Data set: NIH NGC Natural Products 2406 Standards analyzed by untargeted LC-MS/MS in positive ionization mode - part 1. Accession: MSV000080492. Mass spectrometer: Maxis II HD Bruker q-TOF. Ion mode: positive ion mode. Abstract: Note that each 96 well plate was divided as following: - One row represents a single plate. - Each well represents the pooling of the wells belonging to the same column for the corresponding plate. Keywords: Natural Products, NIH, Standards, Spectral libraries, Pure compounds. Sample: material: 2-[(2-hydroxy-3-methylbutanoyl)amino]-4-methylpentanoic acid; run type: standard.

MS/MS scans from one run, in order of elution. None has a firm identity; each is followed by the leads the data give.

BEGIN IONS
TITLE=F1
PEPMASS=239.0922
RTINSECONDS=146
195.0928 79
193.0483 156 C10H9O4+ loss of C2H6O
169.0550 58
166.0517 67
165.0551 999 C9H9O3+ loss of C3H6O2
148.0508 87
138.0621 86
134.9590 52
127.9772 70
124.0488 113
123.0433 409 C7H7O2+
122.9709 56
120.0558 59
119.0523 44
118.9814 89
95.0514 49
91.9636 77
91.0494 39
END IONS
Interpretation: Tentatively ethyl 2-(2-acetyl-3,5-dihydroxyphenyl)acetate, CCOC(=O)Cc1cc(O)cc(O)c1C(C)=O or a related isomer (C12H14O5, [M+H]+). (p = 0.58).
Ranked candidates for C12H14O5 [M+H]+: 0.41 ethyl 2-(2-acetyl-3,5-dihydroxyphenyl)acetate, CCOC(=O)Cc1cc(O)cc(O)c1C(C)=O | 0.59 not listed

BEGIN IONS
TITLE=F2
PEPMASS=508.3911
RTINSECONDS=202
508.3900 999 precursor
491.3835 111
490.3836 284 C32H48N3O+ loss of H2O
377.2623 26 C25H33N2O+
348.2946 18
331.2859 19
330.2780 64 C22H36NO+
234.1877 27 C15H24NO+
217.1604 77 C15H21O+
199.1490 69 C15H19+
176.1496 17
175.1489 123 C13H19+
173.1330 61 C13H17+
161.1074 30 C10H13N2+ (piece *NCCc1c[nH]c2ccccc12)
159.1176 19
157.1021 19
145.0846 45
144.0807 539 C10H10N+ (piece *CCc1c[nH]c2ccccc12)
133.1008 49 C10H13+
119.0850 31 C9H11+
114.1279 31 C7H16N+ (piece *NCC1CCCCC1)
105.0706 16
END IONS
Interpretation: Likely CC1(O)CCC2(CCC(=O)NCCc3c[nH]c4ccccc34)C(NCC3CCCCC3)CC(C)(C)C2C1 (C32H49N3O2, [M+H]+). (p = 0.72).
Ranked candidates for C32H49N3O2 [M+H]+: 0.72 CC1(O)CCC2(CCC(=O)NCCc3c[nH]c4ccccc34)C(NCC3CCCCC3)CC(C)(C)C2C1 | 0.28 not listed

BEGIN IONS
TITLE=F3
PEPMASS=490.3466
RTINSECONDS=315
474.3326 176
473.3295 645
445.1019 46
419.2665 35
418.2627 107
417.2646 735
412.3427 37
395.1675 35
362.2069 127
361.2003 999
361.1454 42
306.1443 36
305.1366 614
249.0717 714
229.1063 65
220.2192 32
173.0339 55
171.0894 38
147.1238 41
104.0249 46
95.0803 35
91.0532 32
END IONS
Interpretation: Tentative composition C29H49NO3P+. A better scan would help confirm this. Much of the strong signal is not assigned to this ion.

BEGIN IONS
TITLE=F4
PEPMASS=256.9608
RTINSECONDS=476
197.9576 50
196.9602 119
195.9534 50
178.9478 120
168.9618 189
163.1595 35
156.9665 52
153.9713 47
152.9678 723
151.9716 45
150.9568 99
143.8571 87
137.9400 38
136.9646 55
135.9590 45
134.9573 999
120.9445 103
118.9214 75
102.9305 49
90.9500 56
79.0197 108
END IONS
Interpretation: Reads as inorganic or metal-containing ion. (p = 0.80)
